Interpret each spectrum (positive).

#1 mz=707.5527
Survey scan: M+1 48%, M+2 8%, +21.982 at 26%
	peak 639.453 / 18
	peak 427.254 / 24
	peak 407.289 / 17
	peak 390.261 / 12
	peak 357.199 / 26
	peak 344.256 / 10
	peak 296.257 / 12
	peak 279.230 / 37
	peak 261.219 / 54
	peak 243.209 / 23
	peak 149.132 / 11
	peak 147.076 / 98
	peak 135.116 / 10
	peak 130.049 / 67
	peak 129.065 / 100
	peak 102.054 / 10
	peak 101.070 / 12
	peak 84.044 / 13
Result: Best ion formula, uncertain: C41H75N2O7+. Estimated probability 0.59. Elutes at 9.0 min. CE 27.
Peaks: 84.044 = C4H6NO+; 101.070 = C4H9N2O+; 102.054 = C4H8NO2+; 129.065 = C5H9N2O2+; 130.049 = C5H8NO3+; 135.116 = C10H15+; 147.076 = C5H11N2O3+; 149.132 = C11H17+; 243.209 = C18H27+; 261.219 = C18H29O+; 279.230 = C18H31O2+; 296.257 = C18H34NO2+; 344.256 = C22H34NO2+; 357.199 = C17H29N2O6+; 390.261 = C23H36NO4+; 407.289 = C23H39N2O4+

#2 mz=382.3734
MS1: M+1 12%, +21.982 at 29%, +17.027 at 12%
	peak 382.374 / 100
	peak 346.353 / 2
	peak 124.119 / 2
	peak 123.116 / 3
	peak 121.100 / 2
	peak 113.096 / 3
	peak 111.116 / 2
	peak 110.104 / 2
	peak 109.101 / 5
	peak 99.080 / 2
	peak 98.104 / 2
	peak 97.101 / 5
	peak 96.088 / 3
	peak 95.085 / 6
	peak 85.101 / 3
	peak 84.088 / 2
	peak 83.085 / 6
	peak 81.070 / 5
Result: Likely formula C25H48O2 ([M+H]+, ion C25H49O2+). The selected precursor is its M+1 isotope peak. Estimated probability 0.77. Elutes at 9.0 min. CE 27.

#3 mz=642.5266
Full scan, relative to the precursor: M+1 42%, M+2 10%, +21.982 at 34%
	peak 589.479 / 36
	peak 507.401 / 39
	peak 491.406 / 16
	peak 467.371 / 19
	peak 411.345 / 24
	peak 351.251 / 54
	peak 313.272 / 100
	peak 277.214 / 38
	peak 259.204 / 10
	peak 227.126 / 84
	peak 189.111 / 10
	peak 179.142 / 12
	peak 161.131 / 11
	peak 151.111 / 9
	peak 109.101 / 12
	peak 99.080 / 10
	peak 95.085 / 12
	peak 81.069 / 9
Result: Likely formula C37H68O7 ([M+NH4]+, ion C37H72NO7+). Estimated probability 0.73. Elutes at 9.0 min. CE 27.
Peaks: 81.069 = C6H9+; 95.085 = C7H11+; 99.080 = C6H11O+; 109.101 = C8H13+; 151.111 = C10H15O+; 161.131 = C12H17+; 179.142 = C12H19O+; 189.111 = C9H17O4+; 227.126 = C12H19O4+; 259.204 = C18H27O+; 277.214 = C18H29O2+; 313.272 = C19H37O3+; 351.251 = C21H35O4+; 411.345 = C25H47O4+; 467.371 = C28H51O5+ (C9H21NO2 lost); 589.479 = C37H65O5+ (2 H2O + NH3 lost)

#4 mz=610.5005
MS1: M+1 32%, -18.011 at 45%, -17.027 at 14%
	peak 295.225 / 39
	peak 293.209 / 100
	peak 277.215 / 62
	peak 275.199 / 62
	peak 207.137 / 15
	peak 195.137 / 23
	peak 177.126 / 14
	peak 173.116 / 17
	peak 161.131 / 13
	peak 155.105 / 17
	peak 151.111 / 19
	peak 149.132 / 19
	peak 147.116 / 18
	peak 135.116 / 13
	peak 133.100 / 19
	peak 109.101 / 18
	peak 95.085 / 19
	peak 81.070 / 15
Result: Small ions: 161.131 C12H17+, 149.132 C11H17+, 147.116 C11H15+, 135.116 C10H15+, 133.100 C10H13+, 109.101 C8H13+, 95.085 C7H11+, 81.070 C6H9+. Ranked ion formulas (unconfirmed): C36H68NO6+ (score 0.25, explains 100%). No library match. Elutes at 9.0 min. CE 27.

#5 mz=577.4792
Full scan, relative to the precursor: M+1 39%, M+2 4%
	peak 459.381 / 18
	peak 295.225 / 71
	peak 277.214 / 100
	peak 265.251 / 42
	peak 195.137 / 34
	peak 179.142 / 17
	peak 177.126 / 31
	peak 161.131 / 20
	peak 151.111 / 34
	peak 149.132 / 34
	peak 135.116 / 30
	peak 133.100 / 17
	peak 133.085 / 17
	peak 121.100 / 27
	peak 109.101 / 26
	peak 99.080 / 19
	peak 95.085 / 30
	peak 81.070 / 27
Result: Best ion formula, uncertain: C36H65O5+. Estimated probability 0.63. Elutes at 9.0 min. CE 27.
Peaks: 81.070 = C6H9+; 95.085 = C7H11+; 99.080 = C6H11O+; 109.101 = C8H13+; 121.100 = C9H13+; 133.100 = C10H13+; 135.116 = C10H15+; 149.132 = C11H17+; 151.111 = C10H15O+; 161.131 = C12H17+; 177.126 = C12H17O+; 179.142 = C12H19O+; 195.137 = C12H19O2+; 265.251 = C18H33O+; 277.214 = C18H29O2+; 295.225 = C18H31O3+; 459.381 = C30H51O3+ (C6H14O2 lost)

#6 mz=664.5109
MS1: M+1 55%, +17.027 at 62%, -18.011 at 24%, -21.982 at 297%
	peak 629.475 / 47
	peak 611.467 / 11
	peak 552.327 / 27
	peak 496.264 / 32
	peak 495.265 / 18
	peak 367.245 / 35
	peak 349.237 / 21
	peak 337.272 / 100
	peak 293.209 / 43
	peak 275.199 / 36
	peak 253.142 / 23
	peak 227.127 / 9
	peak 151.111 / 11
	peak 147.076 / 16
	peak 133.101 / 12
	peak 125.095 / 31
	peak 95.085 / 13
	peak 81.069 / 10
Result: Best ion formula, uncertain: C39H70NO7+. Elutes at 9.0 min. CE 27.
Peaks: 81.069 = C6H9+; 95.085 = C7H11+; 125.095 = C8H13O+; 133.101 = C10H13+; 151.111 = C10H15O+; 227.127 = C12H19O4+; 253.142 = C14H21O4+; 275.199 = C18H27O2+; 293.209 = C18H29O3+; 337.272 = C21H37O3+; 349.237 = C21H33O4+; 367.245 = C21H35O5+; 611.467 = C39H63O5+ (2 H2O + NH3 lost); 629.475 = C39H65O6+ (H2O + NH3 lost)

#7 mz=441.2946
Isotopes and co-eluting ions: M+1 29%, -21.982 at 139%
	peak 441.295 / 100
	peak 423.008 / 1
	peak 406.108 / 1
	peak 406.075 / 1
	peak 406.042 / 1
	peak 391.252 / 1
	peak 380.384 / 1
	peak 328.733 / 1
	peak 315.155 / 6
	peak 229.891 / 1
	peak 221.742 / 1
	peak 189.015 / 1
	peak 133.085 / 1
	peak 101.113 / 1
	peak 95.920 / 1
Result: Best ion formula, uncertain: C26H42NaO4+. This scan alone may not settle the call. Elutes at 9.0 min. CE 27.

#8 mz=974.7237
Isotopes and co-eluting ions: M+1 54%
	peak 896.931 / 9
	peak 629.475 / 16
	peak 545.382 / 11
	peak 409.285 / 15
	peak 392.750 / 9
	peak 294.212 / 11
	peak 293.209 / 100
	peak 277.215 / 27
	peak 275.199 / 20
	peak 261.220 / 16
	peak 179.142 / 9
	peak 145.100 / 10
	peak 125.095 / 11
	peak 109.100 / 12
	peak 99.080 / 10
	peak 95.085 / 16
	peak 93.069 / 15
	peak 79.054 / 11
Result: Small ions: 145.100 C11H13+, 109.100 C8H13+, 95.085 C7H11+, 93.069 C7H9+, 79.054 C6H7+. Formula: undetermined. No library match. Elutes at 9.0 min. CE 27.

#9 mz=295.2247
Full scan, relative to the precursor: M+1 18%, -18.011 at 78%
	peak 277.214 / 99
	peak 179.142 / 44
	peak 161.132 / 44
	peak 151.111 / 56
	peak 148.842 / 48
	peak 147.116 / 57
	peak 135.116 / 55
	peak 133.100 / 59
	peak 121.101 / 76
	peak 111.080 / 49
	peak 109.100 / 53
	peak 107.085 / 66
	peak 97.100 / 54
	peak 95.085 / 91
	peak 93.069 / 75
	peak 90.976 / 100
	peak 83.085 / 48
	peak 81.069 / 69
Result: Best ion formula, uncertain: C18H31O3+. May be an in-source fragment. Estimated probability 0.84. Elutes at 9.0 min. CE 27.
Peaks: 81.069 = C6H9+; 83.085 = C6H11+; 93.069 = C7H9+; 95.085 = C7H11+; 97.100 = C7H13+ (C11H18O3 lost); 107.085 = C8H11+ (C10H20O3 lost); 109.100 = C8H13+ (C10H18O3 lost); 111.080 = C7H11O+ (C11H20O2 lost); 121.101 = C9H13+ (C9H18O3 lost); 133.100 = C10H13+ (C8H18O3 lost); 135.116 = C10H15+ (C8H16O3 lost); 147.116 = C11H15+ (C7H16O3 lost); 151.111 = C10H15O+ (C8H16O2 lost); 161.132 = C12H17+ (C6H14O3 lost); 179.142 = C12H19O+ (C6H12O2 lost); 277.214 = C18H29O2+ (H2O lost)

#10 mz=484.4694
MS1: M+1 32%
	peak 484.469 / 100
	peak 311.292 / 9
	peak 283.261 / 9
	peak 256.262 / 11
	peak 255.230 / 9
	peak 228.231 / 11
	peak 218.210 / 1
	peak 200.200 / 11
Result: Ranked ion formulas (unconfirmed): C30H62NO3+ (score 0.59, explains 100%). If right, neutral C30H61NO3, [M+H]+. If C30H62NO3+: peaks explained: 311.292 C20H39O2+, 283.261 C18H35O2+, 256.262 C16H34NO+, 255.230 C16H31O2+, 228.231 C14H30NO+, 218.210 C12H28NO2+, 200.200 C12H26NO+. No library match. Elutes at 9.0 min. CE 27.

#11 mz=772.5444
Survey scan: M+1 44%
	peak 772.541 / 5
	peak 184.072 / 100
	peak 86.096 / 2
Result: Probably PC 34:3;O, C42H78NO9P, as [M+H]+. Estimated probability 0.82. Elutes at 9.0 min. CE 27.
Peaks: 184.072 = C5H15NO4P+; 772.541 = precursor

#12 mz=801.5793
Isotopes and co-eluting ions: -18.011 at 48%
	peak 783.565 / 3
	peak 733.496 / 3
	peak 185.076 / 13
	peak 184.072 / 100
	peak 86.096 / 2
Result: Probably PC 36:3;O, C44H82NO9P, as [M+H]+. The selected precursor is its M+1 isotope peak. Estimated probability 0.77. Elutes at 9.0 min. CE 27.

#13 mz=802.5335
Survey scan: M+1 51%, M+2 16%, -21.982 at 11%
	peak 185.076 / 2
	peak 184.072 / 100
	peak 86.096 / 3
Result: Ion formula C46H77NO8P+; adduct and structure open. This scan alone may not settle the call. Estimated probability 0.92. Elutes at 9.0 min. CE 27.
Peaks: 184.072 = C5H15NO4P+

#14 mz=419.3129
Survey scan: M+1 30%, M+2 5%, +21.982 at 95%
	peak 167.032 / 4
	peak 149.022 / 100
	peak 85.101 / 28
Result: Tentatively Diisononyl phthalate, CC(C)CCCCCCOC(=O)c1ccccc1C(=O)OCCCCCCC(C)C or a related isomer (C26H42O4, [M+H]+). Estimated probability 0.63. Elutes at 9.0 min. CE 27.
Structure candidates for C26H42O4 [M+H]+, most likely first: Diisononyl phthalate, CC(C)CCCCCCOC(=O)c1ccccc1C(=O)OCCCCCCC(C)C, p=63%; Bis(3,5,5-trimethylhexyl) phthalate, CC(CCOC(=O)c1ccccc1C(=O)OCCC(C)CC(C)(C)C)CC(C)(C)C, p=4%; other, p=33%
Peaks: 85.101 = C6H13+; 149.022 = C8H5O3+

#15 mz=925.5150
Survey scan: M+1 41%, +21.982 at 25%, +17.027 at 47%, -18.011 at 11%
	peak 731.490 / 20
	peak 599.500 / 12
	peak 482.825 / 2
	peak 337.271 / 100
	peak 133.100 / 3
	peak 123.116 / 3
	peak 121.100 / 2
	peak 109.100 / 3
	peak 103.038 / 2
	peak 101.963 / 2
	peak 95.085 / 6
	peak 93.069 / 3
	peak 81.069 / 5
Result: [M+H]+ of C45H82O15P2; probably DLCL 36:4, CCCCCC=CC=CCCCCCCCCC(=O)OCC(O)COP(=O)(O)OCC(O)COP(=O)(O)OCC(O)COC(=O)CCCCCCCCC=CC=CCCCCC or a near isomer. Class: Glycerophospholipids. Estimated probability 0.71. Elutes at 9.1 min. CE 27.
Structure candidates for C45H82O15P2 [M+H]+, most likely first: DLCL 36:4, CCCCCC=CC=CCCCCCCCCC(=O)OCC(O)COP(=O)(O)OCC(O)COP(=O)(O)OCC(O)COC(=O)CCCCCCCCC=CC=CCCCCC, p=38%; other, p=62%
Peaks: 81.069 = C6H9+; 95.085 = C7H11+; 337.271 = C21H37O3+

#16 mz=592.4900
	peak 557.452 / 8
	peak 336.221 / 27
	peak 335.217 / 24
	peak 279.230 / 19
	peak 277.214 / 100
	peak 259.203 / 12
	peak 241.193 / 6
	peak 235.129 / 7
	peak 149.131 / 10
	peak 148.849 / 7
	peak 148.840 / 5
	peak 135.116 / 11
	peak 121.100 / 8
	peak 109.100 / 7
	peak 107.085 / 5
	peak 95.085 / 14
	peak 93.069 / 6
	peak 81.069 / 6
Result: Likely formula C36H62O5 ([M+NH4]+, ion C36H66NO5+). Estimated probability 0.81. The spectrum may be mixed. Elutes at 9.1 min. CE 27.
Peaks: 81.069 = C6H9+; 93.069 = C7H9+; 95.085 = C7H11+; 107.085 = C8H11+; 109.100 = C8H13+; 121.100 = C9H13+; 135.116 = C10H15+; 149.131 = C11H17+; 241.193 = C18H25+; 259.203 = C18H27O+; 277.214 = C18H29O2+; 279.230 = C18H31O2+; 335.217 = C20H31O4+; 557.452 = C36H61O4+ (H2O + NH3 lost)

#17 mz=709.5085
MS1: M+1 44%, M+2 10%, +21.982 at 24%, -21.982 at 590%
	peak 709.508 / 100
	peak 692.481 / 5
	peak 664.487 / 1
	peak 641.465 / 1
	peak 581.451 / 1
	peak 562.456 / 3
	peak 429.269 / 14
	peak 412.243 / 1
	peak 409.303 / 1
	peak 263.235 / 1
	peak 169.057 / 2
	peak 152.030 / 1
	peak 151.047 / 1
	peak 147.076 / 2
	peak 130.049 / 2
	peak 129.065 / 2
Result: Likely formula C41H70N2O6 ([M+Na]+, ion C41H70N2NaO6+). Estimated probability 0.73. Elutes at 9.1 min. CE 27.
Structure candidates for C41H70N2O6 [M+Na]+, most likely first: CCCCCC=CCC=CCCCCCCCC(=O)OC(C)CCCC=CCC=CCCCCCCCC(=O)NC(CCC(N)=O)C(=O)O, p=35%; other, p=65%
Peaks: 129.065 = C5H9N2O2+; 130.049 = C5H8NO3+; 147.076 = C5H11N2O3+; 151.047 = C5H8N2NaO2+; 152.030 = C5H7NNaO3+; 169.057 = C5H10N2NaO3+; 664.487 = C40H67NNaO5+ (CH3NO lost); 692.481 = C41H67NNaO6+ (NH3 lost); 709.508 = precursor

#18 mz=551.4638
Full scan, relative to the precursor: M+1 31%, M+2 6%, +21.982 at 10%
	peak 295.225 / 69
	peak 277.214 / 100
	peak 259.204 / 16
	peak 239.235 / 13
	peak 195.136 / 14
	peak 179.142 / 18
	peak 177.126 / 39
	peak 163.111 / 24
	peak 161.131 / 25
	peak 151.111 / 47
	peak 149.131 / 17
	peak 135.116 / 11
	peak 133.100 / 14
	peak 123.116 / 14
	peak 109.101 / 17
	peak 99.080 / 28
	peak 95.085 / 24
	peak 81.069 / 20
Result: Best ion formula, uncertain: C34H63O5+. Estimated probability 0.71. Elutes at 9.1 min. CE 27.
Peaks: 81.069 = C6H9+; 95.085 = C7H11+; 99.080 = C6H11O+; 109.101 = C8H13+; 123.116 = C9H15+; 133.100 = C10H13+; 135.116 = C10H15+; 149.131 = C11H17+; 151.111 = C10H15O+; 161.131 = C12H17+; 163.111 = C11H15O+; 177.126 = C12H17O+; 179.142 = C12H19O+; 195.136 = C12H19O2+; 239.235 = C16H31O+; 259.204 = C18H27O+; 277.214 = C18H29O2+; 295.225 = C18H31O3+

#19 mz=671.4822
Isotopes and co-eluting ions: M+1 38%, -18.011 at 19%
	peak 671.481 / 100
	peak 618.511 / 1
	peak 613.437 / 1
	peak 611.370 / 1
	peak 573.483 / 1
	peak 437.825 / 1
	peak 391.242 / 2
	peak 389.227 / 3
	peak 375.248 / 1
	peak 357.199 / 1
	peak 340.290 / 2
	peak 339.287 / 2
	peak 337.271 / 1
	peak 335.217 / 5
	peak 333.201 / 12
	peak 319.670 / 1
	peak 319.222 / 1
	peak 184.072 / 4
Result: Best ion formula, uncertain: C39H68NaO7+. Elutes at 9.1 min. CE 27.
Peaks: 333.201 = C18H30NaO4+; 357.199 = C20H30NaO4+; 613.437 = C36H62NaO6+ (C3H6O lost); 671.481 = precursor

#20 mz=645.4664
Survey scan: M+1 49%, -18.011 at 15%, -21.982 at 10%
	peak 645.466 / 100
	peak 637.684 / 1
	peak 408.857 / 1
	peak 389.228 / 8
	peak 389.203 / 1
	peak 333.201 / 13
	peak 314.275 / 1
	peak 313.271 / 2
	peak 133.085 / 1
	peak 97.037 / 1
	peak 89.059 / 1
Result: Best ion formula, uncertain: C37H66NaO7+. Estimated probability 0.56. Elutes at 9.1 min. CE 27.
Peaks: 313.271 = C19H37O3+; 389.228 = C21H34NaO5+; 645.466 = precursor

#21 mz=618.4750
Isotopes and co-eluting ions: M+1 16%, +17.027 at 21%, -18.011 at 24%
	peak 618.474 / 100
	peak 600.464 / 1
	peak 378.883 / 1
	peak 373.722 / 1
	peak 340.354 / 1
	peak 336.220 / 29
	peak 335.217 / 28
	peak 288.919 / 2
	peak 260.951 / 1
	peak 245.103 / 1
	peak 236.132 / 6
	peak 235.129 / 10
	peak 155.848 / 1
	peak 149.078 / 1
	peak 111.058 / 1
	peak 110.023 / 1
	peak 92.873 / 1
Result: Likely formula C36H66O6 ([M+Na]+, ion C36H66NaO6+). The selected precursor is its M+1 isotope peak. Estimated probability 0.72. Elutes at 9.1 min. CE 27.

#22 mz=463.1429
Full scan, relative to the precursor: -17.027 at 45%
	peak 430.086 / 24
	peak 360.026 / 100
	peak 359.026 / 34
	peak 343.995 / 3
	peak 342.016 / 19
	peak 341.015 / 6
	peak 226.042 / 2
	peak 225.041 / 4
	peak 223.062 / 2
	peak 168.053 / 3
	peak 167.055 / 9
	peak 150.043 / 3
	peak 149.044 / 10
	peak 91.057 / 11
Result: Reads as siloxane background ion. This scan alone may not settle the call. Estimated probability 0.93. Elutes at 9.1 min. CE 27.

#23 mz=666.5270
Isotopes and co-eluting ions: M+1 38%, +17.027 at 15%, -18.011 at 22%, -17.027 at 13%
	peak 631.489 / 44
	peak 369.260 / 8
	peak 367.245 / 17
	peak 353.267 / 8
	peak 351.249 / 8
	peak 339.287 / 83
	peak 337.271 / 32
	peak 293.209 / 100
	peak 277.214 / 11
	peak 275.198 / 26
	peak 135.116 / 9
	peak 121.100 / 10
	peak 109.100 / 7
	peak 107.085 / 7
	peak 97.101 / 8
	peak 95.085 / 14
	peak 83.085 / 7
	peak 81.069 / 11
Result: Likely formula C39H68O7 ([M+NH4]+, ion C39H72NO7+). Estimated probability 0.79. Elutes at 9.1 min. CE 27.
Peaks: 81.069 = C6H9+; 83.085 = C6H11+; 95.085 = C7H11+; 97.101 = C7H13+; 107.085 = C8H11+; 109.100 = C8H13+; 121.100 = C9H13+; 135.116 = C10H15+; 275.198 = C18H27O2+; 277.214 = C18H29O2+; 293.209 = C18H29O3+; 337.271 = C21H37O3+; 339.287 = C21H39O3+; 351.249 = C21H35O4+; 353.267 = C21H37O4+; 367.245 = C21H35O5+; 369.260 = C21H37O5+; 631.489 = C39H67O6+ (H2O + NH3 lost)

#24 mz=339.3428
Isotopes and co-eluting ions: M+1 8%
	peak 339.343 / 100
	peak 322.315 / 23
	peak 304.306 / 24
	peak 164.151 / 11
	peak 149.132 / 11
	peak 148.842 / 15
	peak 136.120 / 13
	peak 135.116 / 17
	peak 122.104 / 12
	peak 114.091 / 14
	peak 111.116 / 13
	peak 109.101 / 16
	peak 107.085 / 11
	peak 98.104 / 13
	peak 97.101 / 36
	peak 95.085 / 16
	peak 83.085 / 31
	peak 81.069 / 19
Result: Tentatively the lipid FA 22:1 amide (C22H43NO, [M+H]+). The selected precursor is its M+1 isotope peak. Estimated probability 0.91. Elutes at 9.1 min. CE 27.

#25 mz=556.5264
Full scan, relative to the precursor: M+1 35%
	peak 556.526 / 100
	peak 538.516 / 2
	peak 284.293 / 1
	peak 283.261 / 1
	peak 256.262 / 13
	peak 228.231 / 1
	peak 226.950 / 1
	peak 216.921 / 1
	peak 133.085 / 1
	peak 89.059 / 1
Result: Probably Cer 34:0;O3, C34H69NO4, as [M+H]+. Estimated probability 0.73. Elutes at 9.1 min. CE 27.
Peaks: 228.231 = C14H30NO+; 256.262 = C16H34NO+; 283.261 = C18H35O2+; 284.293 = C18H38NO+; 538.516 = C34H68NO3+ (H2O lost); 556.526 = precursor

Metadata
Organism: Helicoverpa armigera
MS platform: Thermo Fusion Tribrid Orbitrap
Study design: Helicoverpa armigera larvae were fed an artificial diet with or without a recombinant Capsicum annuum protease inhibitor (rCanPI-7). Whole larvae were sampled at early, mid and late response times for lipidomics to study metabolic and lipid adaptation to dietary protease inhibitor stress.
Material: whole larvae
Medium: artificial diet
Time: early response (0.5-6 h)
Treatment: artificial diet (control)
Method: positive mode
Dataset: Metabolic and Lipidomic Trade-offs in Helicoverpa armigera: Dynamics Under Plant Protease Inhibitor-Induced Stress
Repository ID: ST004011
